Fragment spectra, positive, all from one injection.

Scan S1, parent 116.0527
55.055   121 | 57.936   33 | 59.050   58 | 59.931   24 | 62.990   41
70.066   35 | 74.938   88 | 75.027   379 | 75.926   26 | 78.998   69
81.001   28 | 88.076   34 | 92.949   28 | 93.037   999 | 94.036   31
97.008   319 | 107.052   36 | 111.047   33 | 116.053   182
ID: Best ion formula, uncertain: C5H10NS+. Much of the strong signal is not assigned to this ion. The spectrum may be mixed. RT = 1233 s Energy setting: 55.

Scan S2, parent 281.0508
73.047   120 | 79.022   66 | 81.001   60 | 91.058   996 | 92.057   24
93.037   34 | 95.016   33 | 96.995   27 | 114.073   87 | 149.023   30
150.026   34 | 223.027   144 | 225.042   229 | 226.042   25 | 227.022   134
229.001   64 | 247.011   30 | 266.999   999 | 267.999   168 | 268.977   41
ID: Reads as siloxane background ion. Estimated probability 0.95. RT = 1235 s Energy setting: 55.

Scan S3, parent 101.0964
53.003   58 | 55.055   114 "C4H7+ (loss of C2H6O)" | 57.071   38 | 59.050   162 "C3H7O+ (loss of C3H6)" | 69.034   122
73.065   999 "C4H9O+ (loss of C2H4)" | 74.061   23 | 74.069   34 | 74.097   21 | 82.074   41
83.086   24 | 97.008   113
ID: Best ion formula, uncertain: C6H13O+. Estimated probability 0.58. The spectrum may be mixed. RT = 1235 s Energy setting: 55.
Structure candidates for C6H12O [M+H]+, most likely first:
  2-ethyl-2-methylcyclopropan-1-ol, CCC1(C)CC1O 9%
  2-Methylpentanal, CCCC(C)C=O 8%
  2-Hexanone, CCCCC(C)=O 7%
  1-ethoxy-2-methylcyclopropane, CCOC1CC1C 5%
  not listed 71%

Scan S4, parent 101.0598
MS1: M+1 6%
53.003   48 "C3HO+ (loss of C2H8O)" | 55.055   91 "C4H7+ (loss of CH2O2)" | 57.071   39 | 59.050   155 "C3H7O+ (loss of C2H2O)" | 69.034   120 "C4H5O+ (loss of CH4O)"
73.065   999 "C4H9O+ (loss of CO)" | 74.069   31 | 82.074   38 | 83.086   33 | 97.008   75
101.060   90 "C5H9O2+ (precursor)"
ID: Best ion formula, uncertain: C5H9O2+. Estimated probability 0.70. RT = 1240 s Energy setting: 55.
Structure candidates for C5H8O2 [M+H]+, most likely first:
  Acetylacetone, CC(=O)CC(C)=O 28%
  not listed 72%

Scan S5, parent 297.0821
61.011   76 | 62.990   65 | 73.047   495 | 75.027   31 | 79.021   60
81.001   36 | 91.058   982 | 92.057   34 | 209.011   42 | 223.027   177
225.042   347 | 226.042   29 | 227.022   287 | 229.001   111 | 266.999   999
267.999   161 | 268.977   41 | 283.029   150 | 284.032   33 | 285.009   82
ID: Reads as siloxane background ion. Estimated probability 0.95. RT = 1241 s Energy setting: 55.

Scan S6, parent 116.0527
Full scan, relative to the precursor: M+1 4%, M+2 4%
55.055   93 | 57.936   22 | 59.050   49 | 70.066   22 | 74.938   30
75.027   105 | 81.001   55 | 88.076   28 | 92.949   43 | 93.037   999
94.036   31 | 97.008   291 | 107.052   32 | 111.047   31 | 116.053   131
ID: Best ion formula, uncertain: C5H10NS+. Much of the strong signal is not assigned to this ion. RT = 1242 s Energy setting: 55.

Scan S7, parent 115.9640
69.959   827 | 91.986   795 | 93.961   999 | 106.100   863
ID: Reads as inorganic or metal-containing ion. Estimated probability 0.65. RT = 1253 s Energy setting: 55.

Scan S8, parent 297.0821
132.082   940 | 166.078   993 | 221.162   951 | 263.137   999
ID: Reads as siloxane background ion. A better scan would help confirm this. Estimated probability 0.93. RT = 1282 s Energy setting: 55.

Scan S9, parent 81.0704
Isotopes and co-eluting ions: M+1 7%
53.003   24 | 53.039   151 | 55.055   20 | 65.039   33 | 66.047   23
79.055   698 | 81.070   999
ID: Precursor loses C2H4 to 53.039. Low-mass fragments fit 79.055 C6H7+. RT = 1284 s Energy setting: 55.

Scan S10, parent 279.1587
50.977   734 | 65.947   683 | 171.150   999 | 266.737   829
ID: Best ion formula, uncertain: C16H23O4+. Much of the strong signal is not assigned to this ion. RT = 1285 s Energy setting: 55.

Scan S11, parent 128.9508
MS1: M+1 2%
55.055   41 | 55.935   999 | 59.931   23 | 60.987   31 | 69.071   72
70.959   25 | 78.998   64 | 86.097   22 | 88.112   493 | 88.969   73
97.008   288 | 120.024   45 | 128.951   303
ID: Likely iron adduct ion: FeC2H3NO2+. Estimated probability 0.97. RT = 1286 s Energy setting: 55.

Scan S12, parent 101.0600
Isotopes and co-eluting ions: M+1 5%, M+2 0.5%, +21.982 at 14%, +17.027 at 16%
53.003   48 "C3HO+ (loss of C2H8O)" | 55.055   87 "C4H7+ (loss of CH2O2)" | 57.071   39 | 59.050   151 "C3H7O+ (loss of C2H2O)" | 69.034   119 "C4H5O+ (loss of CH4O)"
73.065   999 "C4H9O+ (loss of CO)" | 74.069   37 | 82.074   38 | 83.086   28 | 97.008   158
101.060   84 "C5H9O2+ (precursor)"
ID: Best ion formula, uncertain: C5H9O2+. Estimated probability 0.70. RT = 1288 s Energy setting: 55.
Structure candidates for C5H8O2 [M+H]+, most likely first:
  Acetylacetone, CC(=O)CC(C)=O 28%
  not listed 72%

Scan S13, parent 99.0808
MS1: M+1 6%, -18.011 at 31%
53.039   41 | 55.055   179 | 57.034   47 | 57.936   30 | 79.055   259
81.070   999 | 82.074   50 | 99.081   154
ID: Precursor loses H2O to 81.070. Low-mass fragments fit 81.070 C6H9+. RT = 1289 s Energy setting: 55.

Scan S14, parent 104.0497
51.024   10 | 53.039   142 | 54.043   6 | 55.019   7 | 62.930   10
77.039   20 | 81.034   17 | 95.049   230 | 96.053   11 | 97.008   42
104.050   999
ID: The ion is C7H6N+. RT = 1291 s Energy setting: 55.

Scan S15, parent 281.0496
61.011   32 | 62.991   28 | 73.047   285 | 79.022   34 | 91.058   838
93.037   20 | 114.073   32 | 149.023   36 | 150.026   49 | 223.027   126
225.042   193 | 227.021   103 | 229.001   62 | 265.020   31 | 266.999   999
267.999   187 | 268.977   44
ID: Reads as siloxane background ion. Estimated probability 0.95. RT = 1291 s Energy setting: 55.

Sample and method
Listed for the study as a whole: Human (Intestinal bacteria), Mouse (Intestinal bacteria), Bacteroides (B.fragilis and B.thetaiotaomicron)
Instrument: Thermo Q-Exactive HF
Material: microbial cells
Time: 24 h
Treatment: 13C-labelled inulin tracer
Method: Fmoc-derivatization-LC-HRMS
Run details: sample source: mouse feces
Dataset: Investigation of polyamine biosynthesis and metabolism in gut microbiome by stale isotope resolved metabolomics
